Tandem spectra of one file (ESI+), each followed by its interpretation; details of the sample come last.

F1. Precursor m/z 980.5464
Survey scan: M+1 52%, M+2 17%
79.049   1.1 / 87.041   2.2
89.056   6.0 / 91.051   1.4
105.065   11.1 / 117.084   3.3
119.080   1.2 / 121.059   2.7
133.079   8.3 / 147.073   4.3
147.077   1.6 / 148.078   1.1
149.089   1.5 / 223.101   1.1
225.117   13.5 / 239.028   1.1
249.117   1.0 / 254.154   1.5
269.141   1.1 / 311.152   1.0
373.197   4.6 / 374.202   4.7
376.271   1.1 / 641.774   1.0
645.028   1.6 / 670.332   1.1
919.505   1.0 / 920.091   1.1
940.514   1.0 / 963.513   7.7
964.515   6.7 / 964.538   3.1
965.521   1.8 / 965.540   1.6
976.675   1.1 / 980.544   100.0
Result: Losses from the precursor: NH3 to 963.513. It comes off at 20.1 min. CE 15.

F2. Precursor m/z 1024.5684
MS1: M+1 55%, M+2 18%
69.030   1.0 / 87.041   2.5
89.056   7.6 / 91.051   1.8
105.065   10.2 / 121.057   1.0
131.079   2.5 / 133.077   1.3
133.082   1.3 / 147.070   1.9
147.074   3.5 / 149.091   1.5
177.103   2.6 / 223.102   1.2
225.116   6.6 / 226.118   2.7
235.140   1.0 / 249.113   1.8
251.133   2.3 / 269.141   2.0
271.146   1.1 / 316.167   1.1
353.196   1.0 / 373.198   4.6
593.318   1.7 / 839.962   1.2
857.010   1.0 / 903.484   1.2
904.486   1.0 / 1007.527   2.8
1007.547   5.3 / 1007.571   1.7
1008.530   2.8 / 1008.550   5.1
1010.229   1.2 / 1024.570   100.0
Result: Losses from the precursor: NH3 to 1007.547. It comes off at 20.0 min. CE 15.

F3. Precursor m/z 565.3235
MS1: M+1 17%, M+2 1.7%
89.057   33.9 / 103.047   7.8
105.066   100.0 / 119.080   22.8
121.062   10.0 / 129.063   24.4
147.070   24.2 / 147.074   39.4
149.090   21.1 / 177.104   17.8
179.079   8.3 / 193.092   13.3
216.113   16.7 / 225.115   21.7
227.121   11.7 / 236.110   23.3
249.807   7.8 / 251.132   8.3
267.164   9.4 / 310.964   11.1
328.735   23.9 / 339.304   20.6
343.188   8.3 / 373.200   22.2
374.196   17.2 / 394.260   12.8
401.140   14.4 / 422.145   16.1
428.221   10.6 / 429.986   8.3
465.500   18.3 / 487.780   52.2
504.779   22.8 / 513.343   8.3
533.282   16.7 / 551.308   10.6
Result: Unknown. It comes off at 20.0 min. CE 15.

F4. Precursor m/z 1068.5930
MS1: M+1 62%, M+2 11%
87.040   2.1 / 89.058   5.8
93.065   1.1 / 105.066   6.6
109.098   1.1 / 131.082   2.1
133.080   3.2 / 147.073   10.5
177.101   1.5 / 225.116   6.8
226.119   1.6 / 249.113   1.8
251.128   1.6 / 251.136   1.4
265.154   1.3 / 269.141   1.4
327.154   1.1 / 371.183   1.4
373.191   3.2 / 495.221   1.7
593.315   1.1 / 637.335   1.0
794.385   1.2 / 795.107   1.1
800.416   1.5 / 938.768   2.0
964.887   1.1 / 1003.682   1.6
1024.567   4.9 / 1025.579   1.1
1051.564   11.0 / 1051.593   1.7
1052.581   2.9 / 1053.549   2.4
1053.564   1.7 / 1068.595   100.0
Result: Losses from the precursor: NH3 to 1051.564, HNCO to 1025.579. It comes off at 20.0 min. CE 15.

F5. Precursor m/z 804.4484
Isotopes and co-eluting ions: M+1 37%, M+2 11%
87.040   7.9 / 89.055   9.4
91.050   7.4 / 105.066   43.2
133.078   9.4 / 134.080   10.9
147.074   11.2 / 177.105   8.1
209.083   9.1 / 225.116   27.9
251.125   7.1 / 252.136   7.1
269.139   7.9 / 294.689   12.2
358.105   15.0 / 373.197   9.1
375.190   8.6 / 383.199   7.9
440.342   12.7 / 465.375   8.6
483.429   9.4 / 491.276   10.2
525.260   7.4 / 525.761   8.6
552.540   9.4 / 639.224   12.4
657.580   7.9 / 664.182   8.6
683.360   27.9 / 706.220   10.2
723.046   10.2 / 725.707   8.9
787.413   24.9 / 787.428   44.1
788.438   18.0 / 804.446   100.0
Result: Unknown. It comes off at 19.9 min. CE 15.

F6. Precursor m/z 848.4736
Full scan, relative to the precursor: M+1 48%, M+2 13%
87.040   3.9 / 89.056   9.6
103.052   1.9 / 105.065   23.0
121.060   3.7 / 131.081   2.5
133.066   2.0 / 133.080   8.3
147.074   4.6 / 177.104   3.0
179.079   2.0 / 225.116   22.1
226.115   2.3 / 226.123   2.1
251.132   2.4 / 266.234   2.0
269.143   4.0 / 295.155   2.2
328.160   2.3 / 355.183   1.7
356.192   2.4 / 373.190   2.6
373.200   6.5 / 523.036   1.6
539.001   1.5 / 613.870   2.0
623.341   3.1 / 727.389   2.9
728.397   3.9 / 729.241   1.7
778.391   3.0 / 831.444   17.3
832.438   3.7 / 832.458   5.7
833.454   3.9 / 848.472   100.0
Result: Losses from the precursor: NH3 to 831.444. It comes off at 19.9 min. CE 15.

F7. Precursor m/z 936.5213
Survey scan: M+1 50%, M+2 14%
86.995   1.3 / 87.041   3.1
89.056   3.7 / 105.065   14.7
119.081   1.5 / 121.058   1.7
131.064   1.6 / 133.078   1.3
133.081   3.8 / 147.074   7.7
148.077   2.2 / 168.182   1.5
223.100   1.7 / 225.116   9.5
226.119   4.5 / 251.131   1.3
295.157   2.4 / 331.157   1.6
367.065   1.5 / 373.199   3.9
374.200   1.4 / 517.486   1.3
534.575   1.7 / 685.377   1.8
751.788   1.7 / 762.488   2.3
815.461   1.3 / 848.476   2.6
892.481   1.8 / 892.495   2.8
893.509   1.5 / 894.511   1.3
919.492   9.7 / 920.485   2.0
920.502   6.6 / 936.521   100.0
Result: Losses from the precursor: NH3 to 919.492, HNCO to 893.509. It comes off at 20.1 min. CE 15.

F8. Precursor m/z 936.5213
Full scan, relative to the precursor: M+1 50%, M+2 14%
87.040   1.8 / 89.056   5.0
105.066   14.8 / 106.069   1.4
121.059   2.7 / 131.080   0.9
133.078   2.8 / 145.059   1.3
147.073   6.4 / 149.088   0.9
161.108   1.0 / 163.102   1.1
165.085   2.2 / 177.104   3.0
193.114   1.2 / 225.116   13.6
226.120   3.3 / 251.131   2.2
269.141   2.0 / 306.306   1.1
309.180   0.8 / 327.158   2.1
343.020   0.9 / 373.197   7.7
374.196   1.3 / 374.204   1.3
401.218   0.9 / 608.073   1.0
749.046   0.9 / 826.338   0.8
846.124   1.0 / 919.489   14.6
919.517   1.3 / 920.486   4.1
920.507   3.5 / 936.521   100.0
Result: Losses from the precursor: NH3 to 919.489. It comes off at 20.1 min. CE 15.

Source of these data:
Instrument: Waters SYNAPT G2-S
